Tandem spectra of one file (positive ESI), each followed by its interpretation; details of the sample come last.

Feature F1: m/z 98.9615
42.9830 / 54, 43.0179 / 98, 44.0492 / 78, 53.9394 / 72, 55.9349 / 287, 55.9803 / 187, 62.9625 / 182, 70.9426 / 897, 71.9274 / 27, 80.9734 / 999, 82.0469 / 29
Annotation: Likely inorganic or metal-containing ion.

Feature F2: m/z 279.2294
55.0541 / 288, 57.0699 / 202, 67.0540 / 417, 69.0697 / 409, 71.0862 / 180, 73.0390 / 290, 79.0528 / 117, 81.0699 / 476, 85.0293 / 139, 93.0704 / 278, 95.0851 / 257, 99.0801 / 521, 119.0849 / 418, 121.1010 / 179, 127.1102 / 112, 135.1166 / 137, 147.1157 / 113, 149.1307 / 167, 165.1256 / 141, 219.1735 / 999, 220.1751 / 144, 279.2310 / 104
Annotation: Small ions: 147.1157 C11H15+, 119.0849 C9H11+, 95.0851 C7H11+, 73.0390 C2H5N2O+, 71.0862 C5H11+, 69.0697 C5H9+, 67.0540 C5H7+, 57.0699 C4H9+, 55.0541 C4H7+.

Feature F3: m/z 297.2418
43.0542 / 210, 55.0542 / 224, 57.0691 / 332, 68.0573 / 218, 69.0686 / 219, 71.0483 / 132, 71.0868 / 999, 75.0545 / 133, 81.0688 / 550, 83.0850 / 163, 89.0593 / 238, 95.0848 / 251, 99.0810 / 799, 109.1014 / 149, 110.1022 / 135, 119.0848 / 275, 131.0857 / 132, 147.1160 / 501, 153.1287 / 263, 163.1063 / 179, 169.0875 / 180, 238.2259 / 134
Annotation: Ion C18H33O3+, likely [M+H]+ of C18H32O3; structure open.
Assigned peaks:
  m/z 43.0542 C3H7+
  m/z 55.0542 C4H7+
  m/z 57.0691 C4H9+
  m/z 71.0483 C4H7O+
  m/z 81.0688 C6H9+
  m/z 83.0850 C6H11+
  m/z 95.0848 C7H11+
  m/z 99.0810 C6H11O+
  m/z 109.1014 C8H13+
  m/z 119.0848 C9H11+
  m/z 131.0857 C10H11+
  m/z 147.1160 C11H15+

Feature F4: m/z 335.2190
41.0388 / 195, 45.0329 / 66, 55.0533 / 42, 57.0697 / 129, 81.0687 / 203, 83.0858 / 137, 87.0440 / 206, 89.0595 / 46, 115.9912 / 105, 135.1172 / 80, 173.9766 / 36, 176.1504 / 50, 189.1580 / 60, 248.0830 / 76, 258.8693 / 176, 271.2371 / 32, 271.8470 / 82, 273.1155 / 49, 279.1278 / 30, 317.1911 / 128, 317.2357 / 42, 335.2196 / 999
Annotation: Small ions: 135.1172 C10H15+, 89.0595 C4H9O2+, 87.0440 C4H7O2+, 83.0858 C6H11+, 57.0697 C4H9+, 55.0533 C4H7+, 45.0329 C2H5O+, 41.0388 C3H5+.

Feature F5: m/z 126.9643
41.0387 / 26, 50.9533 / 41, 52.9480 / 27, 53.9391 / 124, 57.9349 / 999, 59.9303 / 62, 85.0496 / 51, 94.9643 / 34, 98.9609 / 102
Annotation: Likely inorganic or metal-containing ion.

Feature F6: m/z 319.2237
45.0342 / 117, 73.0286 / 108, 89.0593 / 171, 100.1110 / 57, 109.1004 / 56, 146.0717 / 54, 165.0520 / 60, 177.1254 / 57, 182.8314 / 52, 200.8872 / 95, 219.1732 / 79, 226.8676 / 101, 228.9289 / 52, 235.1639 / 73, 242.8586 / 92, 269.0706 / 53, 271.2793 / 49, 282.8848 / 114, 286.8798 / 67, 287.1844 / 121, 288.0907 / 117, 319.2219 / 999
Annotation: Small ions: 109.1004 C8H13+, 100.1110 C6H14N+, 89.0593 C4H9O2+, 73.0286 C3H5O2+, 45.0342 C2H5O+.

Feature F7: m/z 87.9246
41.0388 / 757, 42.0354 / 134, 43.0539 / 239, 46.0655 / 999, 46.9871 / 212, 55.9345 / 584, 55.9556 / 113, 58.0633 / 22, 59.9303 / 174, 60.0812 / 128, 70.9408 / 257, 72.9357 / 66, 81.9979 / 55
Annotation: Precursor loses CO to 59.9303.

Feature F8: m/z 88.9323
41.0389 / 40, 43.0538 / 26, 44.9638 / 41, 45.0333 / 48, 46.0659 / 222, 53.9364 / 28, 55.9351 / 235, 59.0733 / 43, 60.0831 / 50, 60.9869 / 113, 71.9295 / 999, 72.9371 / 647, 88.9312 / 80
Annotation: Likely inorganic or metal-containing ion.

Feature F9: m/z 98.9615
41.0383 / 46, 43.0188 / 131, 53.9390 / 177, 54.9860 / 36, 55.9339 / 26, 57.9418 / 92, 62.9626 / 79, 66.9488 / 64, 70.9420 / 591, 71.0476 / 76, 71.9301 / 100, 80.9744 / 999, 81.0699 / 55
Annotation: Likely inorganic or metal-containing ion.

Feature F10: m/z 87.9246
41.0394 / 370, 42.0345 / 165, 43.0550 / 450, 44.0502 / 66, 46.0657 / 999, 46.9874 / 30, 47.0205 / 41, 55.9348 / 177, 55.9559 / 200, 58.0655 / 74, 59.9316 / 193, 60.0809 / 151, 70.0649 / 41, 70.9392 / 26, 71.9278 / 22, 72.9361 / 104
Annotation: No confident match or formula.

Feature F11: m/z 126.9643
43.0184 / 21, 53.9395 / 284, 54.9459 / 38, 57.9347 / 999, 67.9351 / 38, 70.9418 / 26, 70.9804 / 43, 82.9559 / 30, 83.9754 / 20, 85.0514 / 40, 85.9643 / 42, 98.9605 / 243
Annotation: Likely inorganic or metal-containing ion.

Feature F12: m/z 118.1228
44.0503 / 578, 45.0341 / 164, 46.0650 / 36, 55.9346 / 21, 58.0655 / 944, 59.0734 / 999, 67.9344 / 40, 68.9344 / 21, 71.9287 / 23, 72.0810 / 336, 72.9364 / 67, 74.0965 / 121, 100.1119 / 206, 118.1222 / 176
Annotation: [M+H]+ of C6H15NO, probably N,N-Diethylethanolamine, CCN(CC)CCO. Likely class: Organonitrogen compounds.
Candidates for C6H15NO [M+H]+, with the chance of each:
  N,N-Diethylethanolamine, CCN(CC)CCO, p=0.80
  none of these, p=0.20
Assigned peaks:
  m/z 44.0503 C2H6N+
  m/z 45.0341 C2H5O+
  m/z 58.0655 C3H8N+
  m/z 72.0810 C4H10N+
  m/z 74.0965 C4H12N+
  m/z 100.1119 C6H14N+
  m/z 118.1222 precursor

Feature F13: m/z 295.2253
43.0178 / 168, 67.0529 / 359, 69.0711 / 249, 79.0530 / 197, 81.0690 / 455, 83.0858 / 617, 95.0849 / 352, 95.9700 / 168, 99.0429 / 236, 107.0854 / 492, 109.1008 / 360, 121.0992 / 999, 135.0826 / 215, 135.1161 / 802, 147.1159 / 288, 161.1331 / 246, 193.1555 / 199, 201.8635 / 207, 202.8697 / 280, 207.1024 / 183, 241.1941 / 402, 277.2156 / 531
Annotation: Ion formula C18H31O3+; adduct and structure open.
Assigned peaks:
  m/z 43.0178 C2H3O+
  m/z 79.0530 C6H7+
  m/z 81.0690 C6H9+
  m/z 83.0858 C6H11+
  m/z 95.0849 C7H11+
  m/z 99.0429 C5H7O2+
  m/z 107.0854 C8H11+
  m/z 109.1008 C8H13+
  m/z 135.1161 C10H15+
  m/z 147.1159 C11H15+
  m/z 161.1331 C12H17+
  m/z 241.1941 C18H25+
  m/z 277.2156 C18H29O2+

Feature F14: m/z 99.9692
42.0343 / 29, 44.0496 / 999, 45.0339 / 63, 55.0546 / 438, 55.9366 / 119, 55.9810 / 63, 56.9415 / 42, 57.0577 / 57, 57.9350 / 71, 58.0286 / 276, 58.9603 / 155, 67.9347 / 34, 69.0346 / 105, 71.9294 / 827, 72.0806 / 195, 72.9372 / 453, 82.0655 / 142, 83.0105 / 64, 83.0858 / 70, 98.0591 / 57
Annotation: Not annotated.

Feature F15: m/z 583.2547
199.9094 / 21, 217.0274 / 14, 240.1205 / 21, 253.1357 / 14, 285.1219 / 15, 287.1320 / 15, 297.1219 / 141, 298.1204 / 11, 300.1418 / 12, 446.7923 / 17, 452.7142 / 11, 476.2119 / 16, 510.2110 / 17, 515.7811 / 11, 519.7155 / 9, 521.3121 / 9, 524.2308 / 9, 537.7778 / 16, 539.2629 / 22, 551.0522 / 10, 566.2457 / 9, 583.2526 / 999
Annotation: Tentative composition C33H35N4O6+.
Assigned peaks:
  m/z 240.1205 C10H16N4O3+•
  m/z 285.1219 C16H17N2O3+
  m/z 297.1219 C17H17N2O3+
  m/z 510.2110 C31H30N2O5+•
  m/z 539.2629 C32H35N4O4+
  m/z 583.2526 precursor

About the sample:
Organism or sample type: Homo sapiens
Mass spectrometer: 6545 Q-TOF LC/MS
Dataset: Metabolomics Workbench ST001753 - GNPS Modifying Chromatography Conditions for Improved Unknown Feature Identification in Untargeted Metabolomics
Keywords: GNPS
